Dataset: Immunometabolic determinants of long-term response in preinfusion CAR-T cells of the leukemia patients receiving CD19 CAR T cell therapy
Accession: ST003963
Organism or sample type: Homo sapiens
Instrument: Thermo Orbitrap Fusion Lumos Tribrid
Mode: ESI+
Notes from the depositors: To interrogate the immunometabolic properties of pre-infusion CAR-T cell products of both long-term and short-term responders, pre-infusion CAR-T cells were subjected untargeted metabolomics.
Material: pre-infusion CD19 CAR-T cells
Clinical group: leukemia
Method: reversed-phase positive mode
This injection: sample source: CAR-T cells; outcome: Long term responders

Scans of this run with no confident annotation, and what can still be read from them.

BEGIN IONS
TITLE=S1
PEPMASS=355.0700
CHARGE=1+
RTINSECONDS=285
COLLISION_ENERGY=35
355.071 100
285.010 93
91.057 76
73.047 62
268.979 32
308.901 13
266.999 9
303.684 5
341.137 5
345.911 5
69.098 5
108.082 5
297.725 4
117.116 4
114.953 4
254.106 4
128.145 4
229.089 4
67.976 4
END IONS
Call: Reads as siloxane background ion.

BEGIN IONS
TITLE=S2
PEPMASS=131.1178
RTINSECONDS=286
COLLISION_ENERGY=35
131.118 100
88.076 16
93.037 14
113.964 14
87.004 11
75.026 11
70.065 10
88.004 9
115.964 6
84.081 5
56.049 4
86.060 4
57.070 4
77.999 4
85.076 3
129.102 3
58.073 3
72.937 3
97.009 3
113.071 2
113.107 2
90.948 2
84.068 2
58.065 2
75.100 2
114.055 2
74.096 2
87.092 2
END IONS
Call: Composition C6H15N2O+; not identified further. May be an in-source fragment.

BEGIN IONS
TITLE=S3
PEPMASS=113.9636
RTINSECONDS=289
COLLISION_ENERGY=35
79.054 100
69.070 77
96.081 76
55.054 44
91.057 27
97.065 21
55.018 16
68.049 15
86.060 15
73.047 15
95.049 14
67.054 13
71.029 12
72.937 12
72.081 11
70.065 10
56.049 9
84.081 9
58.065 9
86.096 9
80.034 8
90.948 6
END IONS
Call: No annotation. The spectrum may be mixed.

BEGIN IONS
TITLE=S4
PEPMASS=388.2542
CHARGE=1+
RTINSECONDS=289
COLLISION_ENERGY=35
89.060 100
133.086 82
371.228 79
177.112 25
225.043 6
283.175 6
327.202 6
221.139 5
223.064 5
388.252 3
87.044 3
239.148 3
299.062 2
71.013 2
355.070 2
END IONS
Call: Likely Octaethylene glycol, OCCOCCOCCOCCOCCOCCOCCOCCO (C16H34O9, [M+NH4]+).
Structure candidates for C16H34O9 [M+NH4]+, most likely first: 76% Octaethylene glycol, OCCOCCOCCOCCOCCOCCOCCOCCO; 24% something else
Annotated peaks: 388.252 C16H38NO9+ (precursor); 371.228 C16H35O9+; 327.202 C14H31O8+; 283.175 C12H27O7+; 177.112 C8H17O4+; 133.086 C6H13O3+; 89.060 C4H9O2+

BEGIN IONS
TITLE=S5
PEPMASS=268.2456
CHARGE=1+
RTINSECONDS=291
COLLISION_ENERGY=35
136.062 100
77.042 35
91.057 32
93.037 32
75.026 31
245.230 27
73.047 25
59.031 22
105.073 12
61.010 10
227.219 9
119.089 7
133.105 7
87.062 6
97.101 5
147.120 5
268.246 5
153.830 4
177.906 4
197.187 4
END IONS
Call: Unassigned.

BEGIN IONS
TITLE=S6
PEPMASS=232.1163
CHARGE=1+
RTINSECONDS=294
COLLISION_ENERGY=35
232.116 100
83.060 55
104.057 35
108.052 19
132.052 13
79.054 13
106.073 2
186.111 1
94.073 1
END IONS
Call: By mass alone: 83.060 C4H7N2+, 79.054 C6H7+.

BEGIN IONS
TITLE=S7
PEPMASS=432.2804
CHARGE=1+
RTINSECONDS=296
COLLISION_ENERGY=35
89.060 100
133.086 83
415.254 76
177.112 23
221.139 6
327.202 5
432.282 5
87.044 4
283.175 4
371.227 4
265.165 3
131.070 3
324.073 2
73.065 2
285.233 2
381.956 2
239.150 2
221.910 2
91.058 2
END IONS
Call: Likely Nonaethylene glycol, OCCOCCOCCOCCOCCOCCOCCOCCOCCO (C18H38O10, [M+NH4]+). Likely class: Organooxygen compounds.
Structure candidates for C18H38O10 [M+NH4]+, most likely first: 77% Nonaethylene glycol, OCCOCCOCCOCCOCCOCCOCCOCCOCCO; 23% something else
Annotated peaks: 432.282 C18H42NO10+ (precursor); 415.254 C18H39O10+; 371.227 C16H35O9+; 327.202 C14H31O8+; 283.175 C12H27O7+; 221.139 C10H21O5+; 177.112 C8H17O4+; 133.086 C6H13O3+; 89.060 C4H9O2+; 87.044 C4H7O2+

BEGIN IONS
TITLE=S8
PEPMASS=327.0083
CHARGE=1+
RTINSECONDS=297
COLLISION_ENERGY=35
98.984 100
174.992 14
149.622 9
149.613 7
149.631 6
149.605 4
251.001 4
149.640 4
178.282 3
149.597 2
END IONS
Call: Best ion formula, uncertain: C9H19Cl3O4P+.
Structure candidates for C9H18Cl3O4P [M+H]+, most likely first: 22% Tris(2-chloropropyl) phosphate, CC(Cl)COP(=O)(OCC(C)Cl)OCC(C)Cl; 17% Tris(1-chloro-2-propyl)phosphate, CC(CCl)OP(=O)(OC(C)CCl)OC(C)CCl; 6% bis(1-chloropropan-2-yl) 2-chloropropyl phosphate, CC(Cl)COP(=O)(OC(C)CCl)OC(C)CCl; 4% 1-chloropropan-2-yl bis(2-chloropropyl) phosphate, CC(Cl)COP(=O)(OCC(C)Cl)OC(C)CCl; 4% Tris(3-chloropropyl) phosphate, O=P(OCCCCl)(OCCCCl)OCCCCl; 47% something else

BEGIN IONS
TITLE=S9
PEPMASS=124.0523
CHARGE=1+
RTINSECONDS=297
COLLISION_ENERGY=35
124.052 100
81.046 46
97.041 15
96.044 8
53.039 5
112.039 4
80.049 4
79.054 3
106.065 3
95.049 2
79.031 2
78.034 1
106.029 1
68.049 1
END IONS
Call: Neutral losses: HCN to 97.041, HNCO to 81.046. By mass alone: 96.044 C5H6NO+, 80.049 C5H6N+, 79.054 C6H7+, 53.039 C4H5+.

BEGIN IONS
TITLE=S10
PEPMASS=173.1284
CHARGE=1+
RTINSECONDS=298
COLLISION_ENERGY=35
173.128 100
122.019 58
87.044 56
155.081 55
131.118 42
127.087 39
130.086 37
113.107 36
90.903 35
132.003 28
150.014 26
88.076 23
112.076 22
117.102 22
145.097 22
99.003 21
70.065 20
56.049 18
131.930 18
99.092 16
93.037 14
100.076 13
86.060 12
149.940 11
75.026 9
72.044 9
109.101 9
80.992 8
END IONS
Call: C8H17N2O2+; most likely C8H16N2O2 as [M+H]+. No structure assigned. The spectrum may be mixed.
Structure candidates for C8H16N2O2 [M+H]+, most likely first: 22% 2-piperazin-1-ylethyl acetate, CC(=O)OCCN1CCNCC1; 6% 1-[4-(2-hydroxyethyl)piperazin-1-yl]ethanone, CC(=O)N1CCN(CCO)CC1; 72% something else
Annotated peaks: 173.128 C8H17N2O2+ (precursor); 145.097 C6H13N2O2+; 131.118 C6H15N2O+; 130.086 C6H12NO2+; 127.087 C6H11N2O+; 117.102 C5H13N2O+; 113.107 C6H13N2+; 112.076 C6H10NO+; 100.076 C5H10NO+; 99.092 C5H11N2+; 88.076 C4H10NO+; 87.044 C4H7O2+; 86.060 C4H8NO+; 72.044 C3H6NO+; 70.065 C4H8N+; 56.049 C3H6N+

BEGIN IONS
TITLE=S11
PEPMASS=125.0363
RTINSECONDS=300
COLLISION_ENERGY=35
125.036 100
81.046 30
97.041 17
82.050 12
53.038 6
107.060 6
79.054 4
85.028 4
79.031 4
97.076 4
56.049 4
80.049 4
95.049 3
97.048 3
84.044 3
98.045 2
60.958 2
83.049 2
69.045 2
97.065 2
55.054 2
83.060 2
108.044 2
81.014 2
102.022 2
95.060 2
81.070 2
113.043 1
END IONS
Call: Neutral losses: CO to 97.041, CO2 to 81.046. By mass alone: 69.045 C3H5N2+, 53.038 C4H5+. The spectrum may be mixed.

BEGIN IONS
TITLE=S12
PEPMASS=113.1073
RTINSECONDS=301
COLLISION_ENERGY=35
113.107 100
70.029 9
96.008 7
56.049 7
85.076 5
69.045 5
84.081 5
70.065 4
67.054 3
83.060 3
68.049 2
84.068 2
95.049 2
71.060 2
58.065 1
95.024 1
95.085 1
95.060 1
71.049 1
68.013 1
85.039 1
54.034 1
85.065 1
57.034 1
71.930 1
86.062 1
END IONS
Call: Composition C6H13N2+; not identified further. The spectrum may be mixed.
Annotated peaks: 113.107 C6H13N2+ (precursor); 85.076 C4H9N2+; 84.081 C5H10N+; 83.060 C4H7N2+; 71.060 C3H7N2+; 70.065 C4H8N+; 69.045 C3H5N2+; 68.049 C4H6N+; 67.054 C5H7+; 58.065 C3H8N+; 56.049 C3H6N+; 54.034 C3H4N+

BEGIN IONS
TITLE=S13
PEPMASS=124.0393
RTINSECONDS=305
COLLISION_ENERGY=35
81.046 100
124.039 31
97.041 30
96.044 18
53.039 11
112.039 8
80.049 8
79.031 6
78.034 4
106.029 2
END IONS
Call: C6H6NO2+; most likely C6H5NO2 as [M+H]+. No structure assigned. The spectrum may be mixed.

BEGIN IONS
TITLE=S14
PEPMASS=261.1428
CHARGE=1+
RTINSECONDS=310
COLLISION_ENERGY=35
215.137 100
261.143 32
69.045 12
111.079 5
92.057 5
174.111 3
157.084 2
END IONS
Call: Neutral losses: CH2O2 to 215.137. By mass alone: 69.045 C3H5N2+.

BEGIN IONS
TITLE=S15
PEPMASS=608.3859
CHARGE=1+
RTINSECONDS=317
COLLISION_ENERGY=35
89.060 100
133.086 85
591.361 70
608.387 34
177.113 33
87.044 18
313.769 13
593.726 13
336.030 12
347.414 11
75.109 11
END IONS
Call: Likely HO-PEG13-OH, OCCOCCOCCOCCOCCOCCOCCOCCOCCOCCOCCOCCOCCO (C26H54O14, [M+NH4]+).
Structure candidates for C26H54O14 [M+NH4]+, most likely first: 75% HO-PEG13-OH, OCCOCCOCCOCCOCCOCCOCCOCCOCCOCCOCCOCCOCCO; 25% something else
Annotated peaks: 608.387 C26H58NO14+ (precursor); 177.113 C8H17O4+; 133.086 C6H13O3+; 89.060 C4H9O2+; 87.044 C4H7O2+

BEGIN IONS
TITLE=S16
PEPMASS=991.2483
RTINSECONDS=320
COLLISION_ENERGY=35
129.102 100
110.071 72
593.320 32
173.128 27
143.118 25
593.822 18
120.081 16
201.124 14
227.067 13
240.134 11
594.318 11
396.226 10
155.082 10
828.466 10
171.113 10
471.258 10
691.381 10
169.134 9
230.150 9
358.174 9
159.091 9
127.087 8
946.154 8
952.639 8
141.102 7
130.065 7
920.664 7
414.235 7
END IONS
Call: By mass alone: 173.128 C8H17N2O2+, 171.113 C8H15N2O2+, 169.134 C9H17N2O+, 159.091 C10H11N2+, 155.082 C7H11N2O2+, 143.118 C7H15N2O+, 141.102 C7H13N2O+, 130.065 C9H8N+, 129.102 C6H13N2O+, 127.087 C6H11N2O+, 120.081 C8H10N+, 110.071 C5H8N3+. Often a marker: 120.081 (phenylalanine immonium), 110.071 (histidine immonium); isomers are possible. The spectrum may be mixed.

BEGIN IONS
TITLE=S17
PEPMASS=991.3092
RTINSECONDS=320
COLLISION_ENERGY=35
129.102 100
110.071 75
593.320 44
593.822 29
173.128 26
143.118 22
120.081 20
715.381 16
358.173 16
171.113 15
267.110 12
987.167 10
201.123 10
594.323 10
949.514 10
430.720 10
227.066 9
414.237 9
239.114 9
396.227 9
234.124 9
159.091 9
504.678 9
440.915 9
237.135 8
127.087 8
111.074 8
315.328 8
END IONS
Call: By mass alone: 173.128 C8H17N2O2+, 171.113 C8H15N2O2+, 159.091 C10H11N2+, 143.118 C7H15N2O+, 129.102 C6H13N2O+, 127.087 C6H11N2O+, 120.081 C8H10N+, 110.071 C5H8N3+. Often a marker: 120.081 (phenylalanine immonium), 110.071 (histidine immonium); isomers are possible. The spectrum may be mixed.

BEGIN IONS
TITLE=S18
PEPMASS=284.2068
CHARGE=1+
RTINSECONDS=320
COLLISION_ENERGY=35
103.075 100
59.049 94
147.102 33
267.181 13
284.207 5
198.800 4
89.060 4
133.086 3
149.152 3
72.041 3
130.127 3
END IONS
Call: [M+NH4]+ of C12H26O6; probably 2,5,8,11,14,17-Hexaoxaoctadecane, COCCOCCOCCOCCOCCOC or a near isomer. Likely class: Organooxygen compounds.
Structure candidates for C12H26O6 [M+NH4]+, most likely first: 43% 2,5,8,11,14,17-Hexaoxaoctadecane, COCCOCCOCCOCCOCCOC; 57% something else
Annotated peaks: 284.207 C12H30NO6+ (precursor); 267.181 C12H27O6+; 147.102 C7H15O3+; 103.075 C5H11O2+; 89.060 C4H9O2+; 59.049 C3H7O+

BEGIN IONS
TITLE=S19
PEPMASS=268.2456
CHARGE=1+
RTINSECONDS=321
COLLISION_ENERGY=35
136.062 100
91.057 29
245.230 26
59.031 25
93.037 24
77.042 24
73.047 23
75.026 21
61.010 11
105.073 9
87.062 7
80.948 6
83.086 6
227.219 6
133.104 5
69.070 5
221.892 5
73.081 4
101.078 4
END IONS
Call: Unknown.
